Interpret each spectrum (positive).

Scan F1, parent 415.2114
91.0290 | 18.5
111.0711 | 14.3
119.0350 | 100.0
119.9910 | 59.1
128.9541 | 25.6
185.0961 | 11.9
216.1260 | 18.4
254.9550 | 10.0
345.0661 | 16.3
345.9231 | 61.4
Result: Ion formula probably C24H31O6+. This scan alone may not settle the call. Much of the strong signal is not assigned to this ion. Elutes at 4.3 min.

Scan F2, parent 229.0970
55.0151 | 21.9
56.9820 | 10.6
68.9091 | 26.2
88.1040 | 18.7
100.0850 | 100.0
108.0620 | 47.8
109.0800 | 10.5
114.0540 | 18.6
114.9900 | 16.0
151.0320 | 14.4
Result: Unknown. Elutes at 4.3 min.

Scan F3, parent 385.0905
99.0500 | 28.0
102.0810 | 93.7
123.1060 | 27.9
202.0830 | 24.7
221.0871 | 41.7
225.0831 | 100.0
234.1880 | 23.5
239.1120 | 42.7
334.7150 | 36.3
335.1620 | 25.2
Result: Reads as siloxane background ion. This scan alone may not settle the call. Elutes at 4.3 min.

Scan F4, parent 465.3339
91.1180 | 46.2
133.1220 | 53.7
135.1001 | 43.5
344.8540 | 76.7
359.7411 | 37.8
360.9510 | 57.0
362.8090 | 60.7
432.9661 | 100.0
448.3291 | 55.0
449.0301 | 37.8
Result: Ion formula probably C26H50KO4+. This ion alone may not settle the call. Much of the strong signal is not assigned to this ion. Elutes at 4.3 min.

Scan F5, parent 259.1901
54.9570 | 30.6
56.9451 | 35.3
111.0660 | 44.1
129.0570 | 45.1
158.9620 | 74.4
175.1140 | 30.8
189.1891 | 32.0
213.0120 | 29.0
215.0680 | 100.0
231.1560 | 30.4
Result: No annotation. Elutes at 4.4 min.

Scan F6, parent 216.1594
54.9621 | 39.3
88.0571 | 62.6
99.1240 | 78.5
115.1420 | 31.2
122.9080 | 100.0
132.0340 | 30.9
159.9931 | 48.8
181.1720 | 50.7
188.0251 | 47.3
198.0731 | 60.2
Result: Ion formula probably C11H22NO3+. Much of the strong signal is not assigned to this ion. Elutes at 4.4 min.

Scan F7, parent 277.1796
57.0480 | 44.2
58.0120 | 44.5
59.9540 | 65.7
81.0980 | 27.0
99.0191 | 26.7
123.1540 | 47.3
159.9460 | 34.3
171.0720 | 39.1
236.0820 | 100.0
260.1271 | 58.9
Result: Unassigned. Elutes at 4.4 min.

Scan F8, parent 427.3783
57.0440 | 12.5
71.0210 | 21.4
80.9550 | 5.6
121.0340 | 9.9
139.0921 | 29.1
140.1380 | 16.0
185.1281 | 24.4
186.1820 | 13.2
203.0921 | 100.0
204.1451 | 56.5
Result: Ion formula C26H51O4+; adduct and structure open. This scan alone may not settle the call. Much of the strong signal is not assigned to this ion. Elutes at 4.4 min.

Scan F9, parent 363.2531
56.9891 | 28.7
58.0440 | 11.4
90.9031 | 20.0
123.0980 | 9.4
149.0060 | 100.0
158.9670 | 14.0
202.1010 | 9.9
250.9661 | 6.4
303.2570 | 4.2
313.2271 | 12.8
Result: Ion formula probably C22H35O4+. Much of the strong signal is not assigned to this ion. Elutes at 4.4 min.

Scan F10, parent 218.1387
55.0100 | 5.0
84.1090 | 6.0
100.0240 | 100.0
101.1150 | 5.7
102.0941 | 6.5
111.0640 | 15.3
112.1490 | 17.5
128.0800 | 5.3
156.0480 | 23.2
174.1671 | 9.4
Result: Ion formula probably C10H20NO4+. Much of the strong signal is not assigned to this ion. Elutes at 4.4 min.

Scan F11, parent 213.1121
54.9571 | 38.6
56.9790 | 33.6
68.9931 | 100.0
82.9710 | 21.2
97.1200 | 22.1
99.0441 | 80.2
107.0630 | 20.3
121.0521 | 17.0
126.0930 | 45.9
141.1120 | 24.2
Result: Unassigned. Elutes at 4.4 min.

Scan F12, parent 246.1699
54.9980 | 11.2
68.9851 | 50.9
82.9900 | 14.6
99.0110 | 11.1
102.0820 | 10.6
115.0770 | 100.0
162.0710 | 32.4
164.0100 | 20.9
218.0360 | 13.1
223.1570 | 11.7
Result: Ion formula probably C12H24NO4+. Much of the strong signal is not assigned to this ion. Elutes at 4.4 min.

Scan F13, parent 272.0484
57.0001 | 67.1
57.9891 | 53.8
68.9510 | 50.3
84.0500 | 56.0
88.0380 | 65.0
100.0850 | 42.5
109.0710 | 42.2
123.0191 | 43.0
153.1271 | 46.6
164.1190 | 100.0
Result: Unknown. Elutes at 4.4 min.

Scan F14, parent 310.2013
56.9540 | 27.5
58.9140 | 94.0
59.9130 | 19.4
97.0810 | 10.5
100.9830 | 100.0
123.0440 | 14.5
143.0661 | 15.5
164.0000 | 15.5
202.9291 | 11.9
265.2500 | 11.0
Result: Ion formula probably C17H28NO4+. Much of the strong signal is not assigned to this ion. Elutes at 4.4 min.

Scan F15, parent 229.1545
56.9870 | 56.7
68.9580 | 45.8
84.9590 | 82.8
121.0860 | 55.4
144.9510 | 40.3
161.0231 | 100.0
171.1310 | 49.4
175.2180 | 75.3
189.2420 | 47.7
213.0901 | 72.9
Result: Ion formula probably C11H21N2O3+. This scan alone may not settle the call. Much of the strong signal is not assigned to this ion. Elutes at 4.4 min.

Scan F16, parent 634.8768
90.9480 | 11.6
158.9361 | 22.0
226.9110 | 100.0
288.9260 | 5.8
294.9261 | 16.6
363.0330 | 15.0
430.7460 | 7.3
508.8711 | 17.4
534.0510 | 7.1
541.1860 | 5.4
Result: Reads as inorganic or metal-containing ion. Elutes at 4.4 min.

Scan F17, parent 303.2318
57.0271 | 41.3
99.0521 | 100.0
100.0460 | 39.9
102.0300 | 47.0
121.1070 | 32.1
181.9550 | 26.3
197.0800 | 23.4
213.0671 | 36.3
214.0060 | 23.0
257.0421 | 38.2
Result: Ion formula probably C20H31O2+. Much of the strong signal is not assigned to this ion. Elutes at 4.4 min.

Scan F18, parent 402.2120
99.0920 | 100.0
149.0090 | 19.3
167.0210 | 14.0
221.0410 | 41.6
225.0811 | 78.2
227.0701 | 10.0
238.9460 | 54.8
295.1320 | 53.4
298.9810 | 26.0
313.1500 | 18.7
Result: Reads as siloxane background ion. This scan alone may not settle the call. Elutes at 4.4 min.

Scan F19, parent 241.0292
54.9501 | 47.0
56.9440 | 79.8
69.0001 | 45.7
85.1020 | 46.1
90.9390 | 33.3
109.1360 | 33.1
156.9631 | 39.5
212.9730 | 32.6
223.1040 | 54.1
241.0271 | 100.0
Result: Unknown. Elutes at 4.4 min.

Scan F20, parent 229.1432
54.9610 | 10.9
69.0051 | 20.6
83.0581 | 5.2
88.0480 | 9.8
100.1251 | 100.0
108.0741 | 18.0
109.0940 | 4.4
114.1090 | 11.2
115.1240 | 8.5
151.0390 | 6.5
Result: Ion formula probably C12H21O4+. Elutes at 4.4 min.

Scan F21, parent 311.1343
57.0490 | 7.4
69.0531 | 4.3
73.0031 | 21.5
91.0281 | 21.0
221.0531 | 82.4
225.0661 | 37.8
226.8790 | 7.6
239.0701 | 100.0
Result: Reads as siloxane background ion. This scan alone may not settle the call. Elutes at 4.4 min.

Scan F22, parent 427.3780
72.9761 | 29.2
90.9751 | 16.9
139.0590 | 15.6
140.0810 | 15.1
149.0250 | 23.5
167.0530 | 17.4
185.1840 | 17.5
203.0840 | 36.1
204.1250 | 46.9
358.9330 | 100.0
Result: Ion formula C26H51O4+; adduct and structure open. This scan alone may not settle the call. Much of the strong signal is not assigned to this ion. Elutes at 4.4 min.

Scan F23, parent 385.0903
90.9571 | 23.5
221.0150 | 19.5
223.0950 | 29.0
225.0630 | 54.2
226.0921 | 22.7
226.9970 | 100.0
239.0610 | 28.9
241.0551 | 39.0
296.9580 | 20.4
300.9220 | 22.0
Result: Reads as siloxane background ion. This scan alone may not settle the call. Elutes at 4.4 min.

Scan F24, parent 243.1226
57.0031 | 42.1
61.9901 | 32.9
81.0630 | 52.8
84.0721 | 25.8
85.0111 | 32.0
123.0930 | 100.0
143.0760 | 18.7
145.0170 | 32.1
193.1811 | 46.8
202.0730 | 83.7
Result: Ion formula probably C12H19O5+. This ion alone may not settle the call. Much of the strong signal is not assigned to this ion. Elutes at 4.4 min.

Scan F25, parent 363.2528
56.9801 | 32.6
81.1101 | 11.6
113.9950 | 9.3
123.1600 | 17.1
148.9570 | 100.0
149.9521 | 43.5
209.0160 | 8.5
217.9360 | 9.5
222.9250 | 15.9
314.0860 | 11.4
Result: Ion formula probably C22H35O4+. Much of the strong signal is not assigned to this ion. Elutes at 4.4 min.

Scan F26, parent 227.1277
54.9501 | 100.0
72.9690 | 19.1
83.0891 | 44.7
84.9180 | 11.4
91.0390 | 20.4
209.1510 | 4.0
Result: Ion formula C12H19O4+; adduct and structure open. This scan alone may not settle the call. Much of the strong signal is not assigned to this ion. Elutes at 4.4 min.

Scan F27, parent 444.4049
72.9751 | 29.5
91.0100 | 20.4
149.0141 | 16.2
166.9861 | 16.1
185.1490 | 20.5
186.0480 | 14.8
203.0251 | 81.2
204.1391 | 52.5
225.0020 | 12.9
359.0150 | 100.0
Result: Ion formula probably C26H54NO4+. Much of the strong signal is not assigned to this ion. Elutes at 4.4 min.

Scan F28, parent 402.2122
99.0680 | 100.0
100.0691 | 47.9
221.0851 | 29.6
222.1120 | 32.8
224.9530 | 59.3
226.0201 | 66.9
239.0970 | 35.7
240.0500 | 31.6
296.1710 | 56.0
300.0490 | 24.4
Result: Reads as siloxane background ion. This scan alone may not settle the call. Elutes at 4.4 min.

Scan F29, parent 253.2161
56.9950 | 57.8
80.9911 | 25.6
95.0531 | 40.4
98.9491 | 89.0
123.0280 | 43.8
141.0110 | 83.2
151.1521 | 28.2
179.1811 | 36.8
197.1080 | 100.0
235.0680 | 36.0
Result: Ion formula probably C16H29O2+. Much of the strong signal is not assigned to this ion. Elutes at 4.4 min.

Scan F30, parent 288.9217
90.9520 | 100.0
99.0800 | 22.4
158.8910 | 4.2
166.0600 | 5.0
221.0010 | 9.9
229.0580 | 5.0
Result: Reads as inorganic or metal-containing ion. This scan alone may not settle the call. Elutes at 4.4 min.

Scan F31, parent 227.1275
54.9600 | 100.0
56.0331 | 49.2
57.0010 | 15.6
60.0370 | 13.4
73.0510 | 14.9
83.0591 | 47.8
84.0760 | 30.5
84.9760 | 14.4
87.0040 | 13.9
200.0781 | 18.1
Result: Ion formula C12H19O4+; adduct and structure open. This scan alone may not settle the call. Much of the strong signal is not assigned to this ion. Elutes at 4.5 min.

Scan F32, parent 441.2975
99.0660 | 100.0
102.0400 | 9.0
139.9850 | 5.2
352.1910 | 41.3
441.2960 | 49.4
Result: Ion formula probably C26H42NaO4+. This ion alone may not settle the call. Elutes at 4.5 min.

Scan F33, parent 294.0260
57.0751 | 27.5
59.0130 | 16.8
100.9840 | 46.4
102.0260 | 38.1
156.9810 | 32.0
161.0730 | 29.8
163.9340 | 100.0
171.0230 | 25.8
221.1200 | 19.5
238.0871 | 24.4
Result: No annotation. Elutes at 4.5 min.

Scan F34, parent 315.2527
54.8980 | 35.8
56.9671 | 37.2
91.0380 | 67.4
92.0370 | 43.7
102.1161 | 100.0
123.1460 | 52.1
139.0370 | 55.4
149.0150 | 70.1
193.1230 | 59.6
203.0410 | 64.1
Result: Ion formula probably C18H35O4+. Much of the strong signal is not assigned to this ion. Elutes at 4.5 min.

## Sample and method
Source: Homo sapiens
Acquired on: Orbitrap Eclipse
Run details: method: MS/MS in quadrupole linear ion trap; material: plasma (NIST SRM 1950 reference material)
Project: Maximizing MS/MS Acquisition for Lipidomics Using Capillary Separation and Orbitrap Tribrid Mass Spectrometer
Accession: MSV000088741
